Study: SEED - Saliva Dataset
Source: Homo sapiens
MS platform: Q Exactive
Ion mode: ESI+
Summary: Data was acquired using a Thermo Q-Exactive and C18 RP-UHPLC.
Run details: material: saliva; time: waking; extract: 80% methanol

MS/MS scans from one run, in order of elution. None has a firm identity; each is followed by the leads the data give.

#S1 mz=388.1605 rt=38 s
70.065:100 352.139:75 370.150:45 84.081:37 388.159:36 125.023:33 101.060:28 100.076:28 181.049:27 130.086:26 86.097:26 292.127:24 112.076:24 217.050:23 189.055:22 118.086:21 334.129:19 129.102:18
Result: Ion C17H26NO9+, likely [M+H]+ of C17H25NO9; structure open.
Fragment ions: m/z 70.065 C4H8N+ | m/z 84.081 C5H10N+ | m/z 86.097 C5H12N+ | m/z 100.076 C5H10NO+ | m/z 101.060 C5H9O2+ | m/z 112.076 C6H10NO+ | m/z 118.086 C5H12NO2+ | m/z 125.023 C6H5O3+ | m/z 130.086 C6H12NO2+ | m/z 181.049 C9H9O4+ | m/z 189.055 C11H9O3+ | m/z 334.129 C17H20NO6+ (loss of 3 H2O) | m/z 352.139 C17H22NO7+ (loss of 2 H2O) | m/z 370.150 C17H24NO8+ (loss of H2O) | m/z 388.159 C17H26NO9+ precursor

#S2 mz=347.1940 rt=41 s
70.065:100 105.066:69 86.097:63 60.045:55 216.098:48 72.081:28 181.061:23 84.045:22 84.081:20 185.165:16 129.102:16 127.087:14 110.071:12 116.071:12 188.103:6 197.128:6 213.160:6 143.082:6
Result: [M+H]+ of C14H26N4O6; a weak lead is Ser-Gln-Ile, CCC(C)C(NC(=O)C(CCC(N)=O)NC(=O)C(N)CO)C(=O)O or something close to it.
Chance of each structure for C14H26N4O6 [M+H]+: 0.13 Ser-Gln-Ile, CCC(C)C(NC(=O)C(CCC(N)=O)NC(=O)C(N)CO)C(=O)O | 0.10 Ser-Gln-Leu, CC(C)CC(NC(=O)C(CCC(N)=O)NC(=O)C(N)CO)C(=O)O | 0.77 something else
Fragment ions: m/z 60.045 C2H6NO+ | m/z 70.065 C4H8N+ | m/z 72.081 C4H10N+ | m/z 84.045 C4H6NO+ | m/z 84.081 C5H10N+ | m/z 86.097 C5H12N+ | m/z 105.066 C3H9N2O2+ | m/z 110.071 C5H8N3+ | m/z 116.071 C5H10NO2+ | m/z 127.087 C6H11N2O+ | m/z 129.102 C6H13N2O+ | m/z 143.082 C6H11N2O2+ | m/z 181.061 C8H9N2O3+ | m/z 185.165 C10H21N2O+ | m/z 188.103 C7H14N3O3+ | m/z 197.128 C10H17N2O2+ | m/z 213.160 C11H21N2O2+ | m/z 216.098 C8H14N3O4+

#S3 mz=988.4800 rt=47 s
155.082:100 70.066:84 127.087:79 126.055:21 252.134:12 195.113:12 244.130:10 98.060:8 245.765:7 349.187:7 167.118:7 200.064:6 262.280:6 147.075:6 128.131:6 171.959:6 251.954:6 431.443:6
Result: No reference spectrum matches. No confident formula. Small ions: 167.118 C9H15N2O+, 155.082 C7H11N2O2+, 127.087 C6H11N2O+, 126.055 C6H8NO2+, 98.060 C5H8NO+, 70.066 C4H8N+. Commonly read as 70.066 (proline immonium), though other structures fit.

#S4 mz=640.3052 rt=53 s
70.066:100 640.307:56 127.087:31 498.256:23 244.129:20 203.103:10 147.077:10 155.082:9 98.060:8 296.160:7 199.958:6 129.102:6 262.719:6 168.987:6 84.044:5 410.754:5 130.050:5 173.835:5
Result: Ion C29H43N7NaO8+, likely [M+Na]+ of C29H43N7O8; structure open. Another ion of the same compound would help confirm this.
Fragment ions: m/z 70.066 C4H8N+ | m/z 84.044 C4H6NO+ | m/z 98.060 C5H8NO+ | m/z 127.087 C6H11N2O+ | m/z 129.102 C6H13N2O+ | m/z 130.050 C5H8NO3+ | m/z 147.077 C5H11N2O3+ | m/z 155.082 C7H11N2O2+ | m/z 203.103 C8H15N2O4+ | m/z 640.307 C29H43N7NaO8+ precursor

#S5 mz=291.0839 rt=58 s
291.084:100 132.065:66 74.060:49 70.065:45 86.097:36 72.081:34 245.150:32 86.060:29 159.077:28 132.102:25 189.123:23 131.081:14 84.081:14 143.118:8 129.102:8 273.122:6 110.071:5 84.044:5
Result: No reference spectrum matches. No confident formula. Small ions: 159.077 C6H11N2O3+, 143.118 C7H15N2O+, 132.102 C6H14NO2+, 132.065 C5H10NO3+, 131.081 C5H11N2O2+, 129.102 C6H13N2O+, 110.071 C5H8N3+, 86.097 C5H12N+, 86.060 C4H8NO+, 84.081 C5H10N+, 84.044 C4H6NO+, 74.060 C3H8NO+, 72.081 C4H10N+, 70.065 C4H8N+. Commonly read as 86.097 (leucine or isoleucine immonium), 84.081 (lysine or pipecolate immonium), 70.065 (proline immonium), though other structures fit.

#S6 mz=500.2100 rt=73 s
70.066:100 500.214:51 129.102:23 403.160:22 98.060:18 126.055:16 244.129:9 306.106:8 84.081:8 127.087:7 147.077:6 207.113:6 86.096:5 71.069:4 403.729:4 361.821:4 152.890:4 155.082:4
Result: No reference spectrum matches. No confident formula. Small ions: 147.077 C5H11N2O3+, 129.102 C6H13N2O+, 127.087 C6H11N2O+, 126.055 C6H8NO2+, 98.060 C5H8NO+, 86.096 C5H12N+, 84.081 C5H10N+, 70.066 C4H8N+. Commonly read as 70.066 (proline immonium), though other structures fit.

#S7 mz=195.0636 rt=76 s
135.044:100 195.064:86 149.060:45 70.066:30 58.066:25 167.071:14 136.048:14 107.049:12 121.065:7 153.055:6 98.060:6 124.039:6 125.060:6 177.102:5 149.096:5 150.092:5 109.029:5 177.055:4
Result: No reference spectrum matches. No confident formula. Small ions: 153.055 C8H9O3+, 125.060 C7H9O2+, 121.065 C8H9O+, 107.049 C7H7O+, 58.066 C3H8N+.

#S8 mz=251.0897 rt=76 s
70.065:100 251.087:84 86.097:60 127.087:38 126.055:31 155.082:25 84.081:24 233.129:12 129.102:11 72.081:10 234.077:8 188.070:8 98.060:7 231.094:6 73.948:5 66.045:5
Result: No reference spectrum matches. Candidate ion formulas, none certain: C7H16N4O4P+ (75% of fragment height). Small ions: 155.082 C7H11N2O2+, 129.102 C6H13N2O+, 127.087 C6H11N2O+, 126.055 C6H8NO2+, 98.060 C5H8NO+, 86.097 C5H12N+, 84.081 C5H10N+, 72.081 C4H10N+, 70.065 C4H8N+. Commonly read as 86.097 (leucine or isoleucine immonium), 84.081 (lysine or pipecolate immonium), 70.065 (proline immonium), though other structures fit.

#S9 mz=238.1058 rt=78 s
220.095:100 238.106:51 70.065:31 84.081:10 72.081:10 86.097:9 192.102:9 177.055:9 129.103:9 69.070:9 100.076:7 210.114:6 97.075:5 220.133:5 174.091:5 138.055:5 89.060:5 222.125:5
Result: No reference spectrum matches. Candidate ion formulas, none certain: C10H17NNaO4+ (67% of fragment height). Neutral losses: H2O to 220.095. Small ions: 129.103 C6H13N2O+, 100.076 C5H10NO+, 86.097 C5H12N+, 84.081 C5H10N+, 72.081 C4H10N+, 70.065 C4H8N+, 69.070 C5H9+. Commonly read as 70.065 (proline immonium), though other structures fit.

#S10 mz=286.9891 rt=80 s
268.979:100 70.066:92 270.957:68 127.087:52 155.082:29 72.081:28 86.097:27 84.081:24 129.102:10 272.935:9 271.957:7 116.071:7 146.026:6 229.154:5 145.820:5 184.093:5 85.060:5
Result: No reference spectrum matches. No confident formula. Neutral losses: H2O to 268.979. Small ions: 86.097 C5H12N+, 84.081 C5H10N+, 72.081 C4H10N+, 70.066 C4H8N+. Commonly read as 86.097 (leucine or isoleucine immonium), 84.081 (lysine or pipecolate immonium), 70.066 (proline immonium), though other structures fit.

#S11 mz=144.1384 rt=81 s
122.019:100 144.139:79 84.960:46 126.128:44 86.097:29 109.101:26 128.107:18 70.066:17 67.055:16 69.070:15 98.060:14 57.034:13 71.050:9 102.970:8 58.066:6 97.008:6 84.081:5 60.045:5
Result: Ion C8H18NO+, likely [M+H]+ of C8H17NO; structure open.
Fragment ions: m/z 57.034 C3H5O+ (loss of C5H13N) | m/z 58.066 C3H8N+ (loss of C5H10O) | m/z 60.045 C2H6NO+ (loss of C6H12) | m/z 67.055 C5H7+ (loss of C3H11NO) | m/z 69.070 C5H9+ (loss of C3H9NO) | m/z 70.066 C4H8N+ (loss of C4H10O) | m/z 71.050 C4H7O+ (loss of C4H11N) | m/z 84.081 C5H10N+ (loss of C3H8O) | m/z 86.097 C5H12N+ (loss of C3H6O) | m/z 109.101 C8H13+ (loss of H2O + NH3) | m/z 126.128 C8H16N+ (loss of H2O) | m/z 128.107 C7H14NO+ (loss of CH4) | m/z 144.139 C8H18NO+ precursor

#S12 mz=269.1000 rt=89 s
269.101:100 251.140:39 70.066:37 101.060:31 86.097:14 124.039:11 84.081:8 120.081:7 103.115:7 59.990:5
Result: Best ion formula, uncertain: C12H14N4NaO2+. Another ion of the same compound would help confirm this.
Fragment ions: m/z 70.066 C4H8N+ | m/z 84.081 C5H10N+ | m/z 101.060 C5H9O2+ | m/z 120.081 C8H10N+ | m/z 124.039 C6H6NO2+ | m/z 269.101 C12H14N4NaO2+ precursor

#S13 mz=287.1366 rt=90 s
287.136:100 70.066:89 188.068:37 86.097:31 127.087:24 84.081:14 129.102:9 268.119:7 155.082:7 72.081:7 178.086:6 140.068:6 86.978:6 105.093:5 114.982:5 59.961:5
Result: Ion C14H20N2NaO3+, likely [M+Na]+ of C14H20N2O3; structure open.
Chance of each structure for C14H20N2O3 [M+Na]+: 0.17 Valylphenylalanine, CC(C)C(N)C(=O)NC(Cc1ccccc1)C(=O)O | 0.09 Phenylalanylvaline, CC(C)C(NC(=O)C(N)Cc1ccccc1)C(=O)O | 0.74 something else
Fragment ions: m/z 70.066 C4H8N+ | m/z 72.081 C4H10N+ | m/z 84.081 C5H10N+ | m/z 86.097 C5H12N+ | m/z 127.087 C6H11N2O+ | m/z 129.102 C6H13N2O+ | m/z 140.068 C5H11NNaO2+ | m/z 155.082 C7H11N2O2+ | m/z 178.086 C10H12NO2+ | m/z 188.068 C9H11NNaO2+ (loss of C5H9NO) | m/z 287.136 C14H20N2NaO3+ precursor

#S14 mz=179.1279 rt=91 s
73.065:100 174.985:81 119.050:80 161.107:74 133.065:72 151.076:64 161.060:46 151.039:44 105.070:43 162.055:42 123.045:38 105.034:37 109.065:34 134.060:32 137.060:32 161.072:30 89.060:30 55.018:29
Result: Best ion formula, uncertain: C8H19O4+.

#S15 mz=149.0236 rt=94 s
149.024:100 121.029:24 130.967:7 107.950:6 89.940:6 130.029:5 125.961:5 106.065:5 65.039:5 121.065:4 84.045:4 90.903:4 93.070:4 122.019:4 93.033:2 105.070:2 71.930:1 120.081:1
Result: Composition C8H5O3+; not identified further.

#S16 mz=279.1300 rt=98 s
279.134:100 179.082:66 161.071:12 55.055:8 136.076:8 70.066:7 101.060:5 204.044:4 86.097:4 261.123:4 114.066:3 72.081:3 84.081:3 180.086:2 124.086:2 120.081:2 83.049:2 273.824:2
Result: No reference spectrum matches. No confident formula. Small ions: 136.076 C8H10NO+, 114.066 C4H8N3O+, 101.060 C5H9O2+, 86.097 C5H12N+, 70.066 C4H8N+, 55.055 C4H7+.

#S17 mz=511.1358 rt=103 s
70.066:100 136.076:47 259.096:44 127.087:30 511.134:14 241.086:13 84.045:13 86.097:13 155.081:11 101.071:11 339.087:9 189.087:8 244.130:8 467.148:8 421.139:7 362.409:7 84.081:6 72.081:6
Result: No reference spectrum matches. No confident formula. Small ions: 136.076 C8H10NO+, 127.087 C6H11N2O+, 101.071 C4H9N2O+, 86.097 C5H12N+, 84.081 C5H10N+, 84.045 C4H6NO+, 72.081 C4H10N+, 70.066 C4H8N+. Commonly read as 136.076 (tyrosine immonium), 70.066 (proline immonium), though other structures fit.

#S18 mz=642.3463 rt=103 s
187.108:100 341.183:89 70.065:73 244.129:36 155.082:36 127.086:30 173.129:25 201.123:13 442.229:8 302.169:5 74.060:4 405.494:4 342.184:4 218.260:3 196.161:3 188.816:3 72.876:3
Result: Ion C28H48N7O10+, likely [M+H]+ of C28H47N7O10; structure open.
Chance of each structure for C28H47N7O10 [M+H]+: 0.14 CC(NC(=O)C1CCCN1C(=O)CNC(=O)C1CCCN1C(=O)C(NC(=O)C(NC(=O)C(N)C(C)O)C(C)C)C(C)O)C(=O)O (in silico) | 0.86 something else
Fragment ions: m/z 70.065 C4H8N+ | m/z 74.060 C3H8NO+ | m/z 127.086 C6H11N2O+ | m/z 155.082 C7H11N2O2+ | m/z 173.129 C8H17N2O2+ | m/z 187.108 C8H15N2O3+ | m/z 201.123 C9H17N2O3+ | m/z 244.129 C10H18N3O4+ | m/z 341.183 C15H25N4O5+ | m/z 442.229 C19H32N5O7+

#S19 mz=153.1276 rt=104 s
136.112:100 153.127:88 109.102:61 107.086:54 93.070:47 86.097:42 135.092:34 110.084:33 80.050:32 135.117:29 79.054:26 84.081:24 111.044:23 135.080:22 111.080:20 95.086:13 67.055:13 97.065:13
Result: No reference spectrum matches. No confident formula. Neutral losses: H2O to 135.117, C3H6 to 111.080, C2H6O to 107.086, C4H8 to 97.065. Small ions: 135.117 C10H15+, 111.080 C7H11O+, 109.102 C8H13+, 107.086 C8H11+, 97.065 C6H9O+, 95.086 C7H11+, 93.070 C7H9+, 86.097 C5H12N+, 84.081 C5H10N+, 80.050 C5H6N+, 79.054 C6H7+, 67.055 C5H7+. Commonly read as 86.097 (leucine or isoleucine immonium), 84.081 (lysine or pipecolate immonium), though other structures fit.

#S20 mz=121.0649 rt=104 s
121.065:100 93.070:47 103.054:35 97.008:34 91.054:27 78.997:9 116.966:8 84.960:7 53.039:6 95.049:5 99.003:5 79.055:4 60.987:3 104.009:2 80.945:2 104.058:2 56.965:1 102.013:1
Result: Best ion formula, uncertain: C8H9O+. Possibly formed in the source.
Fragment ions: m/z 53.039 C4H5+ (loss of C4H4O) | m/z 79.055 C6H7+ (loss of C2H2O) | m/z 91.054 C7H7+ (loss of CH2O) | m/z 93.070 C7H9+ (loss of CO) | m/z 95.049 C6H7O+ (loss of C2H2) | m/z 103.054 C8H7+ (loss of H2O) | m/z 121.065 C8H9O+ precursor

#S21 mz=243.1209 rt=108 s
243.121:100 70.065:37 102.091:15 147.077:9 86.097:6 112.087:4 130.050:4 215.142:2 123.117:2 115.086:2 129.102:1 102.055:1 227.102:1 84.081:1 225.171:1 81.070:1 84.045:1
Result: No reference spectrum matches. No confident formula. Small ions: 112.087 C5H10N3+, 102.091 C5H12NO+, 86.097 C5H12N+, 70.065 C4H8N+. Commonly read as 86.097 (leucine or isoleucine immonium), 70.065 (proline immonium), though other structures fit.

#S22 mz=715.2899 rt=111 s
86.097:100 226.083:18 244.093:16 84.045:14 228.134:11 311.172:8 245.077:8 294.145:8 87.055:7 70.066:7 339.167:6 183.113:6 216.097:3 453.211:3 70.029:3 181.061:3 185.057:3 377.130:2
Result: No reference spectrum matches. No confident formula. Small ions: 87.055 C3H7N2O+, 86.097 C5H12N+, 84.045 C4H6NO+, 70.066 C4H8N+. Commonly read as 86.097 (leucine or isoleucine immonium), though other structures fit.

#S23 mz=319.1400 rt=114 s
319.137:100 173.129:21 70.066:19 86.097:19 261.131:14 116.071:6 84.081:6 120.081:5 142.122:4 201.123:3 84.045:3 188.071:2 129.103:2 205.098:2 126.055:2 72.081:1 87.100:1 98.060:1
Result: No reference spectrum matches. Candidate ion formulas, none certain: C15H19N4O4+ (83% of fragment height). Small ions: 173.129 C8H17N2O2+, 129.103 C6H13N2O+, 126.055 C6H8NO2+, 120.081 C8H10N+, 116.071 C5H10NO2+, 98.060 C5H8NO+, 86.097 C5H12N+, 84.081 C5H10N+, 84.045 C4H6NO+, 72.081 C4H10N+, 70.066 C4H8N+. Commonly read as 120.081 (phenylalanine immonium), 86.097 (leucine or isoleucine immonium), 84.081 (lysine or pipecolate immonium), though other structures fit.

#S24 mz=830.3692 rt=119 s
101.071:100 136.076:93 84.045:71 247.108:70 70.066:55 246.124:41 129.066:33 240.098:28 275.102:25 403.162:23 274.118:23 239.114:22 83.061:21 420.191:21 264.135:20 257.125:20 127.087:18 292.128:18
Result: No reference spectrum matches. No confident formula. Small ions: 136.076 C8H10NO+, 129.066 C5H9N2O2+, 127.087 C6H11N2O+, 101.071 C4H9N2O+, 84.045 C4H6NO+, 83.061 C4H7N2+, 70.066 C4H8N+. Commonly read as 136.076 (tyrosine immonium), 84.045 (glutamate or glutamine fragment), 70.066 (proline immonium), though other structures fit.

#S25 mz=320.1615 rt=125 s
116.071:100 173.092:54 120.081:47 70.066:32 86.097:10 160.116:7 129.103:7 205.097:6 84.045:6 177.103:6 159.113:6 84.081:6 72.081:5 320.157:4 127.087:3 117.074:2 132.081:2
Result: Likely Phe-Gly-Pro, NC(Cc1ccccc1)C(=O)NCC(=O)N1CCCC1C(=O)O or a close isomer (C16H21N3O4, [M+H]+).
Chance of each structure for C16H21N3O4 [M+H]+: 0.74 Phe-Gly-Pro, NC(Cc1ccccc1)C(=O)NCC(=O)N1CCCC1C(=O)O | 0.26 something else
Fragment ions: m/z 70.066 C4H8N+ | m/z 72.081 C4H10N+ | m/z 84.045 C4H6NO+ | m/z 84.081 C5H10N+ | m/z 86.097 C5H12N+ | m/z 116.071 C5H10NO2+ | m/z 120.081 C8H10N+ | m/z 129.103 C6H13N2O+ | m/z 159.113 C7H15N2O2+ | m/z 173.092 C7H13N2O3+ | m/z 177.103 C10H13N2O+ | m/z 205.097 C11H13N2O2+
